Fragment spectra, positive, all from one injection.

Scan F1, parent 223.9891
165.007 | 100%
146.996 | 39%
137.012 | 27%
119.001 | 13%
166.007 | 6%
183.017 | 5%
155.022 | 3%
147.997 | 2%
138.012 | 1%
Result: Likely inorganic or metal-containing ion. This scan alone may not settle the call. RT = 16 s

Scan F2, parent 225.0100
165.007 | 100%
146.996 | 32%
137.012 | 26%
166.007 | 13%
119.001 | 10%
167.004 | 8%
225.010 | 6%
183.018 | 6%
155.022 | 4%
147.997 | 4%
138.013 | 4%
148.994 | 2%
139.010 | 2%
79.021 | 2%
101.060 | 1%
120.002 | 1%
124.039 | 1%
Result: Tentative composition C7H10KN2O2S+. RT = 17 s.
Peak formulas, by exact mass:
- 119.001 C4H4KN2+
- 137.012 C4H6KN2O+ loss of C3H4OS
- 146.996 C5H4KN2O+ loss of C2H6OS
- 155.022 C4H8KN2O2+ loss of C3H2S
- 165.007 C5H6KN2O2+ loss of C2H4S
- 167.004 C5H8KN2S+ loss of C2H2O2
- 225.010 precursor

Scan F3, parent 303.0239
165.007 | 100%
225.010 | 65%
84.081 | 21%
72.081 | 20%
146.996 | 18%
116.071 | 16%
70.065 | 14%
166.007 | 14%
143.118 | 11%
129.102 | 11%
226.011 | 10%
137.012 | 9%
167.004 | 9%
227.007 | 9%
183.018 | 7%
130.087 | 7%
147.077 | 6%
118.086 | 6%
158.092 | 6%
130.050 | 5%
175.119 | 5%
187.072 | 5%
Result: Low-mass fragments fit 147.077 C5H11N2O3+, 84.081 C5H10N+, 72.081 C4H10N+, 70.065 C4H8N+. Possible markers: 84.081 (lysine or pipecolate immonium). Formula: undetermined. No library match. RT = 19 s

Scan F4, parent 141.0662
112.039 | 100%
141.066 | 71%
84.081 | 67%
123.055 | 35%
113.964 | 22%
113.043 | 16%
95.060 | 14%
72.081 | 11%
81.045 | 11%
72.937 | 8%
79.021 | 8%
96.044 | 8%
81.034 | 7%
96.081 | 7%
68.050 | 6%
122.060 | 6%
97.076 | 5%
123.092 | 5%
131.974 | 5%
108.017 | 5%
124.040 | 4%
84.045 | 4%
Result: Likely formula C6H8N2O2 ([M+H]+, ion C6H9N2O2+). RT = 19 s.
Peak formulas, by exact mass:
- 68.050 C4H6N+ loss of C2H3NO2
- 81.034 C5H5O+ loss of CH4N2O
- 81.045 C4H5N2+ loss of C2H4O2
- 84.045 C4H6NO+ loss of C2H3NO
- 95.060 C5H7N2+ loss of CH2O2
- 96.044 C5H6NO+ loss of CH3NO
- 97.076 C5H9N2+ loss of CO2
- 112.039 C5H6NO2+ loss of CH3N
- 123.055 C6H7N2O+ loss of H2O
- 124.040 C6H6NO2+ loss of NH3
- 141.066 precursor
Chance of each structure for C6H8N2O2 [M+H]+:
- 0.20 imidazole propionate, O=C(O)CCc1c[nH]cn1
- 0.80 something else

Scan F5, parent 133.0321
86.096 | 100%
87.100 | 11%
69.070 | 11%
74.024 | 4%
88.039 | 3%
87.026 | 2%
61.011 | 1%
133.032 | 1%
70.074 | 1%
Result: Low-mass fragments fit 69.070 C5H9+. Formula: undetermined. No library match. RT = 20 s

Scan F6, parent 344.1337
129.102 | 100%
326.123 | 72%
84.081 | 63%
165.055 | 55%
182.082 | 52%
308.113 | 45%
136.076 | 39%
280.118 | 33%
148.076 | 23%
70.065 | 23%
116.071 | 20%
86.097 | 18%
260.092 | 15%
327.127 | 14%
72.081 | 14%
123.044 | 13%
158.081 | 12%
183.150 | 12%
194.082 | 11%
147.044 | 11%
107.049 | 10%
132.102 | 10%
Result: Composition C15H22NO8+; not identified further. RT = 22 s.
Peak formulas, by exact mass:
- 70.065 C4H8N+
- 72.081 C4H10N+
- 84.081 C5H10N+
- 86.097 C5H12N+
- 107.049 C7H7O+
- 116.071 C5H10NO2+
- 123.044 C7H7O2+
- 132.102 C6H14NO2+
- 136.076 C8H10NO+
- 147.044 C9H7O2+
- 148.076 C9H10NO+
- 158.081 C7H12NO3+
- 165.055 C9H9O3+
- 182.082 C9H12NO3+
- 194.082 C10H12NO3+
- 260.092 C14H14NO4+ loss of CH8O4
- 280.118 C14H18NO5+ loss of CH2O2 + H2O
- 308.113 C15H18NO6+ loss of 2 H2O
- 326.123 C15H20NO7+ loss of H2O

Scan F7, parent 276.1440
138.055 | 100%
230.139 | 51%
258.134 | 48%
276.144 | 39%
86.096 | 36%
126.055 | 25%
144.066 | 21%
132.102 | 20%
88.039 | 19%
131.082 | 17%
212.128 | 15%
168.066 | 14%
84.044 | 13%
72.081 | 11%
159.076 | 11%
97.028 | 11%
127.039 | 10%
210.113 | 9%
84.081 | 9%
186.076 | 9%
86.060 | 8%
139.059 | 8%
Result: Composition C12H22NO6+; not identified further. This scan alone may not settle the call. RT = 23 s.
Peak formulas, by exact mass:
- 72.081 C4H10N+
- 84.044 C4H6NO+
- 84.081 C5H10N+
- 86.060 C4H8NO+
- 86.096 C5H12N+
- 88.039 C3H6NO2+
- 97.028 C5H5O2+
- 126.055 C6H8NO2+
- 127.039 C6H7O3+
- 132.102 C6H14NO2+
- 138.055 C7H8NO2+
- 144.066 C6H10NO3+
- 186.076 C8H12NO4+ loss of C4H10O2
- 210.113 C11H16NO3+ loss of CH6O3
- 212.128 C11H18NO3+ loss of CH2O2 + H2O
- 230.139 C11H20NO4+ loss of CH2O2
- 258.134 C12H20NO5+ loss of H2O
- 276.144 precursor

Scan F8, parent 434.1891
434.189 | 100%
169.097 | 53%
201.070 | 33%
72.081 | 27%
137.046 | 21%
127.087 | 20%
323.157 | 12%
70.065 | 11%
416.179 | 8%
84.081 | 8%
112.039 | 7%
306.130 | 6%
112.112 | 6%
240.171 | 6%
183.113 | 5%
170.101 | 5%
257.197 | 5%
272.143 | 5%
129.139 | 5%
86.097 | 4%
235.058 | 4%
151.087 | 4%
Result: Likely formula C17H31N5O4S2 ([M+H]+, ion C17H32N5O4S2+). RT = 24 s.
Peak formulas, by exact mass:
- 70.065 C4H8N+
- 72.081 C4H10N+
- 84.081 C5H10N+
- 86.097 C5H12N+
- 112.039 C5H6NO2+
- 112.112 C7H14N+
- 127.087 C6H11N2O+
- 129.139 C7H17N2+
- 151.087 C8H11N2O+
- 169.097 C8H13N2O2+
- 183.113 C9H15N2O2+
- 240.171 C12H22N3O2+
- 257.197 C12H25N4O2+
- 272.143 C12H22N3O2S+
- 306.130 C12H24N3O2S2+
- 323.157 C12H27N4O2S2+
- 416.179 C17H30N5O3S2+ loss of H2O
- 434.189 precursor

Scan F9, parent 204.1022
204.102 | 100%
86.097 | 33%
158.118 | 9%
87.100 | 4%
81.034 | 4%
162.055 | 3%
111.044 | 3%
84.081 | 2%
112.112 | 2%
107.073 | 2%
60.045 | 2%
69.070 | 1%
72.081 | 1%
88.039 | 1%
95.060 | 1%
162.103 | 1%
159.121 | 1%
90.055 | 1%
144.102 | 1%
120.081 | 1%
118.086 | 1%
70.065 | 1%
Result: Tentative composition C12H14NO2+. RT = 24 s

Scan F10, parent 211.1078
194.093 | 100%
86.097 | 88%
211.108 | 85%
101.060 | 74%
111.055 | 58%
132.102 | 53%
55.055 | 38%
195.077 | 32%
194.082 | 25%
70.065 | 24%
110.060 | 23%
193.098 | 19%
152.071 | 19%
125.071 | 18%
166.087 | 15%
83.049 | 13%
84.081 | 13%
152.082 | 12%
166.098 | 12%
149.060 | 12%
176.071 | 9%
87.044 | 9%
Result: Tentative composition C10H15N2O3+. RT = 25 s.
Peak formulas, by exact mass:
- 55.055 C4H7+
- 70.065 C4H8N+
- 83.049 C5H7O+
- 84.081 C5H10N+
- 86.097 C5H12N+
- 87.044 C4H7O2+
- 101.060 C5H9O2+
- 110.060 C6H8NO+
- 111.055 C5H7N2O+
- 125.071 C6H9N2O+ loss of C4H6O2
- 149.060 C9H9O2+ loss of CH6N2O
- 152.071 C8H10NO2+ loss of C2H5NO
- 166.087 C9H12NO2+ loss of CH3NO
- 176.071 C10H10NO2+ loss of H2O + NH3
- 193.098 C10H13N2O2+ loss of H2O
- 194.082 C10H12NO3+ loss of NH3
- 195.077 C9H11N2O3+ loss of CH4
- 211.108 precursor

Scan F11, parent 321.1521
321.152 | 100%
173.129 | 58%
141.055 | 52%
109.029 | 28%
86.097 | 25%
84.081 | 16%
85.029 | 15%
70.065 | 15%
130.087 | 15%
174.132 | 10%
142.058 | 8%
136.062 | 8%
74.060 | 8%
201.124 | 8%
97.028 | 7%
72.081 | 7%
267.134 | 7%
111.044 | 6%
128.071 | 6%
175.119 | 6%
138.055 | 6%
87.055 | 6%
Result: Low-mass fragments fit 173.129 C8H17N2O2+, 141.055 C7H9O3+, 138.055 C7H8NO2+, 130.087 C6H12NO2+, 128.071 C6H10NO2+, 111.044 C6H7O2+, 109.029 C6H5O2+, 97.028 C5H5O2+, 87.055 C3H7N2O+, 86.097 C5H12N+, 85.029 C4H5O2+, 84.081 C5H10N+, 74.060 C3H8NO+, 72.081 C4H10N+, 70.065 C4H8N+. Possible markers: 86.097 (leucine or isoleucine immonium), 84.081 (lysine or pipecolate immonium), 70.065 (proline immonium). Formula: undetermined. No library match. RT = 28 s

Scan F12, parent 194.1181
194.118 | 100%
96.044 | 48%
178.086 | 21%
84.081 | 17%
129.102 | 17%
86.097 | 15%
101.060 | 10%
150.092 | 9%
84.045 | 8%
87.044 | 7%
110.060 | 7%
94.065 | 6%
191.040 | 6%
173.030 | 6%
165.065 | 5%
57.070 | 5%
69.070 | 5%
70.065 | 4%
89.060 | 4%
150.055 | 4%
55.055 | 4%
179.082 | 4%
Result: Likely formula C11H15NO2 ([M+H]+, ion C11H16NO2+). RT = 29 s.
Peak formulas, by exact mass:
- 55.055 C4H7+
- 57.070 C4H9+
- 69.070 C5H9+
- 70.065 C4H8N+
- 84.045 C4H6NO+
- 84.081 C5H10N+
- 86.097 C5H12N+
- 87.044 C4H7O2+
- 94.065 C6H8N+
- 96.044 C5H6NO+ loss of C6H10O
- 101.060 C5H9O2+ loss of C6H7N
- 110.060 C6H8NO+ loss of C5H8O
- 150.055 C8H8NO2+ loss of C3H8
- 150.092 C9H12NO+ loss of C2H4O
- 178.086 C10H12NO2+ loss of CH4
- 194.118 precursor

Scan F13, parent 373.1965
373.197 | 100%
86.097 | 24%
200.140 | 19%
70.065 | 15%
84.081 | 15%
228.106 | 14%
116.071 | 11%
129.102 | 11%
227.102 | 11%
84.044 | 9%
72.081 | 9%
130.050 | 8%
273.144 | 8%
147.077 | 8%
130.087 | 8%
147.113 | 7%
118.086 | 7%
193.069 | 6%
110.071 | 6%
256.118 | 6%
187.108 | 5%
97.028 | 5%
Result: Tentative composition C17H29N2O7+. Another ion of the same compound would help confirm this. RT = 29 s.
Peak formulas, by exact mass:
- 70.065 C4H8N+
- 72.081 C4H10N+
- 84.044 C4H6NO+
- 84.081 C5H10N+
- 86.097 C5H12N+
- 97.028 C5H5O2+
- 116.071 C5H10NO2+
- 118.086 C5H12NO2+
- 129.102 C6H13N2O+
- 130.050 C5H8NO3+
- 130.087 C6H12NO2+
- 147.077 C5H11N2O3+
- 147.113 C6H15N2O2+
- 187.108 C8H15N2O3+
- 227.102 C10H15N2O4+
- 256.118 C12H18NO5+
- 273.144 C12H21N2O5+
- 373.197 precursor

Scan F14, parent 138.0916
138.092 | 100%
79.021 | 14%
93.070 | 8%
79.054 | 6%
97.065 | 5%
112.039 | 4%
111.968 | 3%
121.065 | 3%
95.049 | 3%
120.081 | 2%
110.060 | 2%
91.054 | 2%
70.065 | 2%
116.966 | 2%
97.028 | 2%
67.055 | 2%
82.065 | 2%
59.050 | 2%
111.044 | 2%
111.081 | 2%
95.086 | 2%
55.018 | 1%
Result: Tentative composition C8H12NO+. This scan alone may not settle the call. RT = 30 s.
Peak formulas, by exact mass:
- 55.018 C3H3O+ loss of C5H9N
- 59.050 C3H7O+ loss of C5H5N
- 67.055 C5H7+ loss of C3H5NO
- 70.065 C4H8N+ loss of C4H4O
- 79.054 C6H7+ loss of C2H5NO
- 82.065 C5H8N+ loss of C3H4O
- 91.054 C7H7+ loss of CH5NO
- 93.070 C7H9+ loss of CH3NO
- 95.049 C6H7O+ loss of C2H5N
- 95.086 C7H11+ loss of HNCO
- 97.065 C6H9O+ loss of C2H3N
- 110.060 C6H8NO+ loss of C2H4
- 111.081 C7H11O+ loss of HCN
- 120.081 C8H10N+ loss of H2O
- 121.065 C8H9O+ loss of NH3
- 138.092 precursor

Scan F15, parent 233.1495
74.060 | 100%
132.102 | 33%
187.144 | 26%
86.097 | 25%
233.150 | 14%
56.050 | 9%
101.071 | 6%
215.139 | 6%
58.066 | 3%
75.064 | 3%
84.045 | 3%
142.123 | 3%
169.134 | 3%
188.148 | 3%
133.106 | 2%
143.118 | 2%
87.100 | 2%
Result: Likely formula C10H20N2O4 ([M+H]+, ion C10H21N2O4+). RT = 33 s.
Peak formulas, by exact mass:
- 56.050 C3H6N+
- 74.060 C3H8NO+
- 86.097 C5H12N+
- 101.071 C4H9N2O+
- 132.102 C6H14NO2+
- 187.144 C9H19N2O2+ loss of CH2O2
- 215.139 C10H19N2O3+ loss of H2O
- 233.150 precursor
Chance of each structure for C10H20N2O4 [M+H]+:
- 0.30 Threonylleucine, CC(C)CC(NC(=O)C(N)C(C)O)C(=O)O
- 0.10 Thr-Ile, CCC(C)C(NC(=O)C(N)C(C)O)C(=O)O
- 0.60 something else
